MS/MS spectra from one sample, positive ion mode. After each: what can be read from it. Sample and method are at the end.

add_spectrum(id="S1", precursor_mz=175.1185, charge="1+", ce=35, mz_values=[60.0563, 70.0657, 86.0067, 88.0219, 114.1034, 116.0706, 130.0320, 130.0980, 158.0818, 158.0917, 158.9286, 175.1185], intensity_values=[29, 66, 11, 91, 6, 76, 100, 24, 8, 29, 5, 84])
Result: [M+H]+ of C6H14N4O2, probably Arginine, NC(N)=NCCCC(N)C(=O)O. Likely class: Carboxylic acids and derivatives. Eluted at 754 s.
Structure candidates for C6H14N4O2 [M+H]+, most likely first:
- 0.89 Arginine, NC(N)=NCCCC(N)C(=O)O
- 0.11 something else
Assigned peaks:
- 175.1185 C6H15N4O2+ precursor
- 158.0917 C6H12N3O2+ (loss of NH3)
- 130.0980 C5H12N3O+ (loss of CH3NO)
- 116.0706 C5H10NO2+ (loss of CH5N3)
- 114.1034 C5H12N3+ (loss of CH3NO2)
- 70.0657 C4H8N+

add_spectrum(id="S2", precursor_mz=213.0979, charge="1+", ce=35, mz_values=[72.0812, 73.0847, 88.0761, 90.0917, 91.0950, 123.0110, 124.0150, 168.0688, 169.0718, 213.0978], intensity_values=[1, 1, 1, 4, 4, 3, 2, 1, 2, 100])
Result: Ion formula C7H18NO4S+; adduct and structure open. What was isolated is the M+1 isotope of that ion. Eluted at 767 s.

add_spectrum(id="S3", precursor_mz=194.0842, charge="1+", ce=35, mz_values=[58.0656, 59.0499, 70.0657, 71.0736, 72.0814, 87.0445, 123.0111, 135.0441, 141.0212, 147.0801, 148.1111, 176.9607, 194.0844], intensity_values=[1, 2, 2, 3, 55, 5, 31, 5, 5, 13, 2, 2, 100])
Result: Best ion formula, uncertain: C7H16NO3S+. Eluted at 771 s.
Assigned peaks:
- 194.0844 C7H16NO3S+ precursor
- 123.0111 C3H7O3S+ (loss of C4H9N)
- 87.0445 C4H7O2+
- 72.0814 C4H10N+

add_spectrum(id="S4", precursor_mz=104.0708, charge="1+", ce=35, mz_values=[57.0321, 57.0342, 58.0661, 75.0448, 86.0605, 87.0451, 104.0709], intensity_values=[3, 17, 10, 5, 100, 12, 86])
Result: [M+H]+ of C4H9NO2; best candidate, uncertain: 3-aminoisobutanoic acid, CC(CN)C(=O)O. Eluted at 764 s.
Structure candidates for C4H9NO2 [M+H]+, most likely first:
- 0.61 3-aminoisobutanoic acid, CC(CN)C(=O)O
- 0.39 something else
Assigned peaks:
- 104.0709 C4H10NO2+ precursor
- 86.0605 C4H8NO+ (loss of H2O)
- 75.0448 C3H7O2+ (loss of CH3N)
- 57.0342 C3H5O+ (loss of CH5NO)

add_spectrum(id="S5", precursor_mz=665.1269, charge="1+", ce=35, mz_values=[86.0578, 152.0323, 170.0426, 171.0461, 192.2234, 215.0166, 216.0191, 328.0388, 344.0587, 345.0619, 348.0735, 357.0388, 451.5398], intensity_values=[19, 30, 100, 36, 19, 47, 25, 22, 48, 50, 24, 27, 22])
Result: Best ion formula, uncertain: C22H30N2NaO20+. Eluted at 767 s.
Structure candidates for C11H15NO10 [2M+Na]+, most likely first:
- 0.19 O=C(O)CCC(NC(=O)CC(O)(CC(=O)O)C(=O)O)C(=O)O
- 0.06 NC(CCC(=O)OC(CC(=O)O)(CC(=O)O)C(=O)O)C(=O)O
- 0.04 NC(CCC(=O)O)C(=O)OC(CC(=O)O)(CC(=O)O)C(=O)O
- 0.04 O=C(O)CCC(NC(=O)C(O)(CC(=O)O)CC(=O)O)C(=O)O
- 0.67 something else
Assigned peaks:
- 348.0735 C19H12N2O5+•
- 344.0587 C11H15NNaO10+
- 215.0166 C6H8NaO7+
- 170.0426 C5H9NNaO4+
- 152.0323 C5H7NNaO3+

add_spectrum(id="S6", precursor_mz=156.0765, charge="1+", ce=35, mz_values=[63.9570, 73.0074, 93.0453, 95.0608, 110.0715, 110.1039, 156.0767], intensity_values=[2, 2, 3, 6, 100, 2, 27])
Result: [M+H]+ of C6H9N3O2, probably histidine, NC(Cc1c[nH]cn1)C(=O)O. Likely class: Carboxylic acids and derivatives. Eluted at 773 s.
Structure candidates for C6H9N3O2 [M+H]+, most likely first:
- 0.90 histidine, NC(Cc1c[nH]cn1)C(=O)O
- 0.10 something else
Assigned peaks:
- 156.0767 C6H10N3O2+ precursor
- 110.0715 C5H8N3+ histidine immonium
- 95.0608 C5H7N2+ (loss of CH3NO2)

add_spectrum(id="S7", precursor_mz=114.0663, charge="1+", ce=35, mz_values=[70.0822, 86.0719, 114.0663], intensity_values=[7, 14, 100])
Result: Ion formula C4H8N3O+; adduct and structure open. This scan alone may not settle the call. Eluted at 761 s.
Structure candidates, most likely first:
- 0.22 Creatine, CN(CC(=O)O)C(=N)N as [M+H-H2O]+
- 0.05 Creatinine, CN1CC(=O)NC1=N as [M+H]+
- 0.03 4-amino-3-methyl-1,4-dihydropyrazol-5-one, CC1=NNC(=O)C1N as [M+H]+
- 0.70 something else
Assigned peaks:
- 114.0663 C4H8N3O+ precursor
- 86.0719 C3H8N3+ (loss of CO)

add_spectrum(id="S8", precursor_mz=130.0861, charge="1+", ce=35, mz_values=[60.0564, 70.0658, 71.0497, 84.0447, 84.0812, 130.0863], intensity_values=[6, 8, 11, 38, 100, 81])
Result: [M+H]+ of C6H11NO2; best candidate, uncertain: Pipecolic acid, O=C(O)C1CCCCN1. Likely class: Carboxylic acids and derivatives. Eluted at 777 s.
Structure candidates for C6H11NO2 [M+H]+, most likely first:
- 0.69 Pipecolic acid, O=C(O)C1CCCCN1
- 0.31 something else
Assigned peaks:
- 130.0863 C6H12NO2+ precursor
- 84.0812 C5H10N+ (loss of CH2O2)
- 84.0447 C4H6NO+ (loss of C2H6O)
- 71.0497 C4H7O+ (loss of C2H5NO)
- 70.0658 C4H8N+ (loss of C2H4O2)

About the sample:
Organism: Mus musculus
Mass spectrometer: Thermo Q Exactive Orbitrap
Preparation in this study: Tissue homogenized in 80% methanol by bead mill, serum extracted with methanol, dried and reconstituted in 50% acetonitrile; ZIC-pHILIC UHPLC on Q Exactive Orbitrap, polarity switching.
Treatment: 13C-glucose infusion of dam for 3 hours
Material: fetal brain
Time: embryonic day 15
Health: diabetic pregnancy (hyperglycemic)
Genotype: Akita diabetic dam
Project: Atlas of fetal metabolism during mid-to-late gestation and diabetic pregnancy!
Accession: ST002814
